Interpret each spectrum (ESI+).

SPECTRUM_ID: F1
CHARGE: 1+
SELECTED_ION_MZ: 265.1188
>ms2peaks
71.0497(42%) = C4H7O+ (C9H10N2O3 lost)
91.0547(32%) = C7H7+ (C6H10N2O4 lost)
93.0702(50%) = C7H9+ (C6H8N2O4 lost)
95.0856(35%) = C7H11+ (C6H6N2O4 lost)
99.0444(100%) = C5H7O2+ (C8H10N2O2 lost)
105.0702(39%) = C8H9+ (C5H8N2O4 lost)
109.0651(54%) = C7H9O+ (C6H8N2O3 lost)
119.0857(39%) = C9H11+ (C4H6N2O4 lost)
123.0805(29%) = C8H11O+ (C5H6N2O3 lost)
135.0806(31%) = C9H11O+ (C4H6N2O3 lost)
145.1014(30%) = C11H13+ (C2H4N2O4 lost)
147.0803(34%) = C10H11O+ (C3H6N2O3 lost)
161.0959(34%) = C11H13O+ (C2H4N2O3 lost)
187.1120(33%)
205.1224(52%)
207.1021(35%) = C12H15O3+ (CH2N2O lost)
229.1219(31%)
247.1327(67%)
//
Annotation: Composition C13H17N2O4+; not identified further. This scan alone may not settle the call. (p = 0.91). It comes off at 3.2 min.

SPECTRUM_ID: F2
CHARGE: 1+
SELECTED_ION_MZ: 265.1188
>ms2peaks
71.0499(34%) = C4H7O+ (C9H10N2O3 lost)
79.0548(28%) = C6H7+ (C7H10N2O4 lost)
81.0706(33%) = C6H9+ (C7H8N2O4 lost)
85.0653(31%) = C5H9O+ (C8H8N2O3 lost)
91.0545(29%) = C7H7+ (C6H10N2O4 lost)
93.0703(67%) = C7H9+ (C6H8N2O4 lost)
95.0496(41%) = C6H7O+ (C7H10N2O3 lost)
95.0857(31%) = C7H11+ (C6H6N2O4 lost)
99.0444(100%) = C5H7O2+ (C8H10N2O2 lost)
105.0703(41%) = C8H9+ (C5H8N2O4 lost)
109.0648(42%) = C7H9O+ (C6H8N2O3 lost)
119.0858(30%) = C9H11+ (C4H6N2O4 lost)
121.0651(42%) = C8H9O+ (C5H8N2O3 lost)
123.0804(33%) = C8H11O+ (C5H6N2O3 lost)
187.1119(49%)
205.1227(34%)
207.1022(35%) = C12H15O3+ (CH2N2O lost)
247.1325(68%)
//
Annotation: Composition C13H17N2O4+; not identified further. This scan alone may not settle the call. (p = 0.93). It comes off at 3.2 min.

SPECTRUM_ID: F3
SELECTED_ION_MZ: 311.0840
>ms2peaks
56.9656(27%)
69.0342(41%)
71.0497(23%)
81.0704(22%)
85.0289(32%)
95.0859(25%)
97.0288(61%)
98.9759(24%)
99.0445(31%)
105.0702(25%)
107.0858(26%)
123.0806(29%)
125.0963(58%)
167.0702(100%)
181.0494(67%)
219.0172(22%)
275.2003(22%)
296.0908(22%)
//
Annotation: By mass alone: 107.0858 C8H11+, 105.0702 C8H9+, 95.0859 C7H11+, 85.0289 C4H5O2+, 81.0704 C6H9+, 71.0497 C4H7O+, 69.0342 C4H5O+. Formula: undetermined. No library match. It comes off at 3.2 min.

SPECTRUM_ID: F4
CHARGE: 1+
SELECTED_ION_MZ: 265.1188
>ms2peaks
71.0498(39%) = C4H7O+ (C9H10N2O3 lost)
81.0704(49%) = C6H9+ (C7H8N2O4 lost)
85.0653(41%) = C5H9O+ (C8H8N2O3 lost)
91.0545(39%) = C7H7+ (C6H10N2O4 lost)
93.0704(64%) = C7H9+ (C6H8N2O4 lost)
95.0494(40%) = C6H7O+ (C7H10N2O3 lost)
95.0860(50%) = C7H11+ (C6H6N2O4 lost)
99.0444(100%) = C5H7O2+ (C8H10N2O2 lost)
105.0702(40%) = C8H9+ (C5H8N2O4 lost)
107.0857(46%) = C8H11+ (C5H6N2O4 lost)
109.0649(47%) = C7H9O+ (C6H8N2O3 lost)
119.0857(46%) = C9H11+ (C4H6N2O4 lost)
145.1010(40%) = C11H13+ (C2H4N2O4 lost)
159.1173(44%) = C12H15+ (CH2N2O4 lost)
173.0597(39%) = C11H9O2+ (C2H8N2O2 lost)
205.1221(50%)
207.1012(60%) = C12H15O3+ (CH2N2O lost)
247.1317(71%)
//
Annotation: Composition C13H17N2O4+; not identified further. This scan alone may not settle the call. (p = 0.91). It comes off at 3.2 min.

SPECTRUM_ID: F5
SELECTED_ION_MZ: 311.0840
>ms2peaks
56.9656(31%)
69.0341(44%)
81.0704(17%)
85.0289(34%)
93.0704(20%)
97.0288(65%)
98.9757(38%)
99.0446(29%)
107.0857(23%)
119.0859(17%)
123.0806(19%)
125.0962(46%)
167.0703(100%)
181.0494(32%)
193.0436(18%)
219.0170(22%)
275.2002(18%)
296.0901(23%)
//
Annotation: By mass alone: 119.0859 C9H11+, 107.0857 C8H11+, 99.0446 C5H7O2+, 93.0704 C7H9+, 85.0289 C4H5O2+, 81.0704 C6H9+, 69.0341 C4H5O+. Formula: undetermined. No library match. It comes off at 3.2 min.

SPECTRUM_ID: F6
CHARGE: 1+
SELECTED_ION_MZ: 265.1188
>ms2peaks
71.0496(49%) = C4H7O+ (C9H10N2O3 lost)
81.0705(52%) = C6H9+ (C7H8N2O4 lost)
85.0655(57%) = C5H9O+ (C8H8N2O3 lost)
93.0704(84%) = C7H9+ (C6H8N2O4 lost)
95.0495(46%) = C6H7O+ (C7H10N2O3 lost)
95.0856(46%) = C7H11+ (C6H6N2O4 lost)
99.0445(100%) = C5H7O2+ (C8H10N2O2 lost)
105.0702(58%) = C8H9+ (C5H8N2O4 lost)
107.0857(48%) = C8H11+ (C5H6N2O4 lost)
109.0654(46%) = C7H9O+ (C6H8N2O3 lost)
119.0860(61%) = C9H11+ (C4H6N2O4 lost)
121.0652(47%) = C8H9O+ (C5H8N2O3 lost)
121.1012(61%) = C9H13+ (C4H4N2O4 lost)
123.0804(48%) = C8H11O+ (C5H6N2O3 lost)
135.0799(47%) = C9H11O+ (C4H6N2O3 lost)
205.1221(62%)
207.1014(51%) = C12H15O3+ (CH2N2O lost)
247.1321(81%)
//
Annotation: Composition C13H17N2O4+; not identified further. This scan alone may not settle the call. (p = 0.93). It comes off at 3.2 min.

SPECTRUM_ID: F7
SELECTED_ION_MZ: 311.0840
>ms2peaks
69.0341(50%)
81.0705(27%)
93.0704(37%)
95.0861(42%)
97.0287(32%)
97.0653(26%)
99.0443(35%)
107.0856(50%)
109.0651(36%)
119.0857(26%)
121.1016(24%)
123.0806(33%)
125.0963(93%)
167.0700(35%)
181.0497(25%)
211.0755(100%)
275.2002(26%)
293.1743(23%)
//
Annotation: By mass alone: 119.0857 C9H11+, 107.0856 C8H11+, 95.0861 C7H11+, 93.0704 C7H9+, 81.0705 C6H9+, 69.0341 C4H5O+. Candidate ion formulas, none certain: C18H16O3P+ 0.43. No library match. It comes off at 3.2 min.

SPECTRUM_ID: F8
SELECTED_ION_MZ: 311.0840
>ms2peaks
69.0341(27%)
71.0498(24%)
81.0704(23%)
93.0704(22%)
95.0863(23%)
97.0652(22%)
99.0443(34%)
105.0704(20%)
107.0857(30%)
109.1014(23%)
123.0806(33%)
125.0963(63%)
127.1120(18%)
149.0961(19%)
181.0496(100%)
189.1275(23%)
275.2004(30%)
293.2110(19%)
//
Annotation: By mass alone: 109.1014 C8H13+, 107.0857 C8H11+, 105.0704 C8H9+, 95.0863 C7H11+, 93.0704 C7H9+, 81.0704 C6H9+, 71.0498 C4H7O+, 69.0341 C4H5O+. Formula: undetermined. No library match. It comes off at 3.2 min.

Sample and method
MS platform: Q Exactive Plus
Run type: pooled QC
Dataset: Swabbing Project Massive Documents data
Repository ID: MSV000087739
